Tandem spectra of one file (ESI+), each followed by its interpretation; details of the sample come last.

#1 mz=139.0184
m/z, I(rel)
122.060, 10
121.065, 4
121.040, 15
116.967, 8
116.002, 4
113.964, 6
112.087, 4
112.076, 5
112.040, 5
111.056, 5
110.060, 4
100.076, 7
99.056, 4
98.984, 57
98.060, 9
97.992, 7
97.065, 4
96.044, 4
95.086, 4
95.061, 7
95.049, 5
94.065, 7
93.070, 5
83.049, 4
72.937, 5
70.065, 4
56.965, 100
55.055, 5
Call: Formula: undetermined. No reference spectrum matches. Retention time: 2.8 min.

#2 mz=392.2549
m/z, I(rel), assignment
279.171, 4, C15H23N2O3+
261.160, 6, C15H21N2O2+
234.169, 3, 
233.165, 23, C14H21N2O+
227.176, 9, C12H23N2O2+
200.185, 4, 
199.181, 30, C11H23N2O+
166.087, 4, C9H12NO2+
121.084, 4, 
120.081, 47, C8H10N+
87.100, 5, 
86.097, 100, C5H12N+
Call: [M+H]+ of C21H33N3O4; a weak lead is Leu-Ile-Phe, CCC(C)C(NC(=O)C(N)CC(C)C)C(=O)NC(Cc1ccccc1)C(=O)O or something close to it. Class: Polypeptides. Retention time: 2.9 min.
Possible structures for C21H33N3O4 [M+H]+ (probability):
- Leu-Leu-Phe, CC(C)CC(N)C(=O)NC(CC(C)C)C(=O)NC(Cc1ccccc1)C(=O)O, p=0.14
- Ile-Leu-Phe, CCC(C)C(N)C(=O)NC(CC(C)C)C(=O)NC(Cc1ccccc1)C(=O)O, p=0.05
- Ile-Ile-Phe, CCC(C)C(N)C(=O)NC(C(=O)NC(Cc1ccccc1)C(=O)O)C(C)CC, p=0.04
- Leu-Ile-Phe, CCC(C)C(NC(=O)C(N)CC(C)C)C(=O)NC(Cc1ccccc1)C(=O)O, p=0.03
- not listed, p=0.74

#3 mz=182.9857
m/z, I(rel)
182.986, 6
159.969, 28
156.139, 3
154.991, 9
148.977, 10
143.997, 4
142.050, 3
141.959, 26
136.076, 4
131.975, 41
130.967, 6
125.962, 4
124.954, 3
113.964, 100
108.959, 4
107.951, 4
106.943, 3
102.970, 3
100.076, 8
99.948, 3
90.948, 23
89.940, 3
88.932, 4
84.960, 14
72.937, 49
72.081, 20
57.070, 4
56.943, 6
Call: Reads as inorganic or metal-containing ion. Retention time: 3.0 min.

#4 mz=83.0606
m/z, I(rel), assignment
83.061, 65, C4H7N2+ precursor
74.097, 37, 
71.086, 5, 
60.045, 5, 
59.050, 13, 
57.070, 9, 
56.050, 100, C3H6N+
55.055, 12, 
Call: [M+H]+ of C4H6N2; best candidate, uncertain: Fomepizole, Cc1cn[nH]c1. Class: Azoles. Retention time: 3.0 min.
Possible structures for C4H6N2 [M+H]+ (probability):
- Fomepizole, Cc1cn[nH]c1, p=0.63
- 4-methylimidazole, Cc1cnc[nH]1, p=0.06
- not listed, p=0.31

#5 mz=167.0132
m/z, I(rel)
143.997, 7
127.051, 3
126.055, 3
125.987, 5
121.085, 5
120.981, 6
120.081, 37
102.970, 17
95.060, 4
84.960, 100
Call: Reads as calcium adduct ion (CaC5H7N2O2+). Retention time: 3.0 min.

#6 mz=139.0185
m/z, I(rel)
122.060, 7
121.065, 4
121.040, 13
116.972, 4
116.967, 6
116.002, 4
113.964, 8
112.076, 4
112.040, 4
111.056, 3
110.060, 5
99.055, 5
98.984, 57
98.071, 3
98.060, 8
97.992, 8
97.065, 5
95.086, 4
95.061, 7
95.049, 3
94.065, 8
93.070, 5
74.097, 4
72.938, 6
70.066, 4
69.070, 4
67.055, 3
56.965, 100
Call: Formula: undetermined. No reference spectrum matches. Retention time: 3.0 min.

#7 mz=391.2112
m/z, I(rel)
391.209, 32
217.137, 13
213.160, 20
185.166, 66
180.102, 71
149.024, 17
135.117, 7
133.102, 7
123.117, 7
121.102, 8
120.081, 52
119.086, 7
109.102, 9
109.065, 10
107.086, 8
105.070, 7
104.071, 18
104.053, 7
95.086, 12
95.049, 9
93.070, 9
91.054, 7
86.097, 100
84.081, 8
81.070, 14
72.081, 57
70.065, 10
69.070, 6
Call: Low-mass fragments fit 135.117 C10H15+, 133.102 C10H13+, 123.117 C9H15+, 121.102 C9H13+, 120.081 C8H10N+, 119.086 C9H11+, 109.102 C8H13+, 109.065 C7H9O+, 107.086 C8H11+, 105.070 C8H9+, 104.071 C4H10NO2+, 95.086 C7H11+, 95.049 C6H7O+, 93.070 C7H9+, 91.054 C7H7+, 86.097 C5H12N+, 84.081 C5H10N+, 81.070 C6H9+, 72.081 C4H10N+, 70.065 C4H8N+, 69.070 C5H9+. Formula candidates: C17H32ClN4O4+ 0.19. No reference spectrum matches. Retention time: 3.1 min.

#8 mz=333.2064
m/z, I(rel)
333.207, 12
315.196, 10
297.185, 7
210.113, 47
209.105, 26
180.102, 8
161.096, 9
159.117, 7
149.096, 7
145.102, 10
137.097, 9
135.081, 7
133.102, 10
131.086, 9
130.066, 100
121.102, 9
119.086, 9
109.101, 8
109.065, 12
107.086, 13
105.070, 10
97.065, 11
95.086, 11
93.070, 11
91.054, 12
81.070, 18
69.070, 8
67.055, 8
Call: The ion is C20H29O4+. Much of the strong signal is not assigned to this ion. Retention time: 3.2 min.

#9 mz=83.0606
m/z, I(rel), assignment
83.061, 52, C4H7N2+ precursor
74.097, 19, 
60.045, 8, 
59.050, 44, 
57.070, 9, 
56.050, 100, C3H6N+
55.055, 15, 
Call: [M+H]+ of C4H6N2; best candidate, uncertain: Fomepizole, Cc1cn[nH]c1. Class: Azoles. Retention time: 3.2 min.
Possible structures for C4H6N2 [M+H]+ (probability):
- Fomepizole, Cc1cn[nH]c1, p=0.63
- 4-methylimidazole, Cc1cnc[nH]1, p=0.06
- not listed, p=0.31

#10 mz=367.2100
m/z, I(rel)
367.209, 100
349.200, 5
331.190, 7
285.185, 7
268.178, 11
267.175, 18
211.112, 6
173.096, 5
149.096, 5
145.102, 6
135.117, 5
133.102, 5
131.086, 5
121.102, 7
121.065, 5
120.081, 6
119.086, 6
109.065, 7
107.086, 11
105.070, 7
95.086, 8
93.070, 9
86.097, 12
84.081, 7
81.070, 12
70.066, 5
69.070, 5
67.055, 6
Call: Precursor loses H2O to 349.200, 2 H2O to 331.190. Low-mass fragments fit 149.096 C10H13O+, 145.102 C11H13+, 135.117 C10H15+, 133.102 C10H13+, 131.086 C10H11+, 121.102 C9H13+, 121.065 C8H9O+, 120.081 C8H10N+, 119.086 C9H11+, 109.065 C7H9O+, 107.086 C8H11+, 105.070 C8H9+, 95.086 C7H11+, 93.070 C7H9+, 86.097 C5H12N+, 84.081 C5H10N+, 81.070 C6H9+, 70.066 C4H8N+, 69.070 C5H9+, 67.055 C5H7+. Formula: undetermined. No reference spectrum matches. Retention time: 3.2 min.

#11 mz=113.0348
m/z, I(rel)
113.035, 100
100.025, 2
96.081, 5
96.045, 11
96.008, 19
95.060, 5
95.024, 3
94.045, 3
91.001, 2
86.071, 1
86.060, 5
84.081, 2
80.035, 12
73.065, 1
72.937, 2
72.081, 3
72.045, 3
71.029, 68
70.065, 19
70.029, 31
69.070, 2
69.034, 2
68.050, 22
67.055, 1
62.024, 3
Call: The ion is C4H5N2O2+. Retention time: 3.2 min.

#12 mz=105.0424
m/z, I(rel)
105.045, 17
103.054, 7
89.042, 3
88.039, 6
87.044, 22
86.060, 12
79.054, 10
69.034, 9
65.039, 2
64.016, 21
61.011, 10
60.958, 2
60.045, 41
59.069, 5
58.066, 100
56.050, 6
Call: The ion is C4H6N2Na+. Another ion of the same compound would help confirm this. Much of the strong signal is not assigned to this ion. Retention time: 3.2 min.

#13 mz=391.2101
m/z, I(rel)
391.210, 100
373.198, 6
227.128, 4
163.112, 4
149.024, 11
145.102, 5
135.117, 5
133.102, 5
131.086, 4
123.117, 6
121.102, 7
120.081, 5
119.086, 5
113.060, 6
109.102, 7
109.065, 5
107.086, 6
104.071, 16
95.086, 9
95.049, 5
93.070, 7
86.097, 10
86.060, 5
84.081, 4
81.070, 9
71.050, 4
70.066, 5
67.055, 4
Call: Low-mass fragments fit 163.112 C11H15O+, 145.102 C11H13+, 135.117 C10H15+, 133.102 C10H13+, 131.086 C10H11+, 123.117 C9H15+, 121.102 C9H13+, 120.081 C8H10N+, 119.086 C9H11+, 113.060 C6H9O2+, 109.102 C8H13+, 109.065 C7H9O+, 107.086 C8H11+, 104.071 C4H10NO2+, 95.086 C7H11+, 95.049 C6H7O+, 93.070 C7H9+, 86.097 C5H12N+, 86.060 C4H8NO+, 84.081 C5H10N+, 81.070 C6H9+, 71.050 C4H7O+, 70.066 C4H8N+, 67.055 C5H7+. Formula: undetermined. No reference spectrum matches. Retention time: 3.3 min.

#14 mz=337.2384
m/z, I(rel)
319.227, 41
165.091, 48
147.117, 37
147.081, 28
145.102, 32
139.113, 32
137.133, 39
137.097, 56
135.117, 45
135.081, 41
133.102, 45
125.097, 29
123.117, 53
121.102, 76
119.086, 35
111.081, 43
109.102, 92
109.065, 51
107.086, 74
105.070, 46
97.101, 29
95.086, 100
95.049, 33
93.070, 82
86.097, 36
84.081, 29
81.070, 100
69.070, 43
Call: Low-mass fragments fit 147.117 C11H15+, 145.102 C11H13+, 139.113 C9H15O+, 137.133 C10H17+, 137.097 C9H13O+, 135.117 C10H15+, 135.081 C9H11O+, 133.102 C10H13+, 125.097 C8H13O+, 123.117 C9H15+, 121.102 C9H13+, 119.086 C9H11+, 111.081 C7H11O+, 109.102 C8H13+, 109.065 C7H9O+, 107.086 C8H11+, 105.070 C8H9+, 97.101 C7H13+, 95.086 C7H11+, 95.049 C6H7O+, 93.070 C7H9+, 86.097 C5H12N+, 84.081 C5H10N+, 81.070 C6H9+, 69.070 C5H9+. Formula: undetermined. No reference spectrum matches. Retention time: 3.3 min.

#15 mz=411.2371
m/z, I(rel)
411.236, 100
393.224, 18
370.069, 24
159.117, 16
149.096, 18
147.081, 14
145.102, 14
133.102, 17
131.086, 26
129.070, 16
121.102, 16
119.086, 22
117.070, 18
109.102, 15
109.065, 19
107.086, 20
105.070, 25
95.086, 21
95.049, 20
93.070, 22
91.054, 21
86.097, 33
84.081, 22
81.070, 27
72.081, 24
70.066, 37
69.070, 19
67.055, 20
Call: Low-mass fragments fit 159.117 C12H15+, 149.096 C10H13O+, 145.102 C11H13+, 133.102 C10H13+, 131.086 C10H11+, 129.070 C10H9+, 121.102 C9H13+, 119.086 C9H11+, 117.070 C9H9+, 109.102 C8H13+, 109.065 C7H9O+, 107.086 C8H11+, 105.070 C8H9+, 95.086 C7H11+, 95.049 C6H7O+, 93.070 C7H9+, 91.054 C7H7+, 86.097 C5H12N+, 84.081 C5H10N+, 81.070 C6H9+, 72.081 C4H10N+, 70.066 C4H8N+, 69.070 C5H9+, 67.055 C5H7+. Formula candidates: C21H32N4NaO3+ 0.10. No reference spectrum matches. Retention time: 3.3 min.

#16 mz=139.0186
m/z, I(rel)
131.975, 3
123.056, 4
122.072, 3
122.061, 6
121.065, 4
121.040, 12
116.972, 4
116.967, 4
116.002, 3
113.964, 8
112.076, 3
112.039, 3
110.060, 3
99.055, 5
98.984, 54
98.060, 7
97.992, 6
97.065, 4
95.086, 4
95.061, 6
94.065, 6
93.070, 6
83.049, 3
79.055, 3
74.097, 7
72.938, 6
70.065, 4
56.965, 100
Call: Formula: undetermined. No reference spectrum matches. Retention time: 3.3 min.

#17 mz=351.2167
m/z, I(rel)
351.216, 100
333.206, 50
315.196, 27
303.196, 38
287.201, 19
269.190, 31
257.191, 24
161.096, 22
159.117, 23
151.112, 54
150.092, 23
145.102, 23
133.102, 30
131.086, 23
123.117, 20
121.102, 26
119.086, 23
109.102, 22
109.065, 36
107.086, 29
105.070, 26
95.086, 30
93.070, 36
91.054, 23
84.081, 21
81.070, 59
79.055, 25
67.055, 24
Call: Precursor loses H2O to 333.206, 2 H2O to 315.196, CH2O2 + H2O to 287.201. Low-mass fragments fit 159.117 C12H15+, 151.112 C10H15O+, 150.092 C9H12NO+, 145.102 C11H13+, 133.102 C10H13+, 131.086 C10H11+, 123.117 C9H15+, 121.102 C9H13+, 119.086 C9H11+, 109.102 C8H13+, 109.065 C7H9O+, 107.086 C8H11+, 105.070 C8H9+, 95.086 C7H11+, 93.070 C7H9+, 91.054 C7H7+, 84.081 C5H10N+, 81.070 C6H9+, 79.055 C6H7+, 67.055 C5H7+. Formula: undetermined. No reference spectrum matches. Retention time: 3.4 min.

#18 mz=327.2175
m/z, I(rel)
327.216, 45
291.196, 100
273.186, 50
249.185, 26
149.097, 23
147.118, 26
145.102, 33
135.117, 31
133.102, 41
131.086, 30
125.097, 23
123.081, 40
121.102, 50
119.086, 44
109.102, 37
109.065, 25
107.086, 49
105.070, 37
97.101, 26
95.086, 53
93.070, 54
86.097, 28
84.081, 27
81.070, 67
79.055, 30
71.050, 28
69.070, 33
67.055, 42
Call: Precursor loses 2 H2O to 291.196, 3 H2O to 273.186. Low-mass fragments fit 149.097 C10H13O+, 147.118 C11H15+, 135.117 C10H15+, 133.102 C10H13+, 125.097 C8H13O+, 123.081 C8H11O+, 121.102 C9H13+, 119.086 C9H11+, 109.102 C8H13+, 109.065 C7H9O+, 107.086 C8H11+, 105.070 C8H9+, 97.101 C7H13+, 95.086 C7H11+, 93.070 C7H9+, 86.097 C5H12N+, 84.081 C5H10N+, 81.070 C6H9+, 79.055 C6H7+, 71.050 C4H7O+, 69.070 C5H9+, 67.055 C5H7+. Formula: undetermined. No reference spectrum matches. Retention time: 3.4 min.

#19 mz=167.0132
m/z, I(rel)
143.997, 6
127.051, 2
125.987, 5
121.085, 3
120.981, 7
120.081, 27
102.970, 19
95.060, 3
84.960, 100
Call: Reads as calcium adduct ion (CaC5H7N2O2+). Retention time: 3.4 min.

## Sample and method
Organism or sample type: Mus musculus
Instrument: Q Exactive
Preparation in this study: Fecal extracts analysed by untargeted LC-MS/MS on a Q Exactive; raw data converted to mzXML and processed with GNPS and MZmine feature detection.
Sample metadata: material: feces
Title: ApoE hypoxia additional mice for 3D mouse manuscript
Tags: bile acids, murine
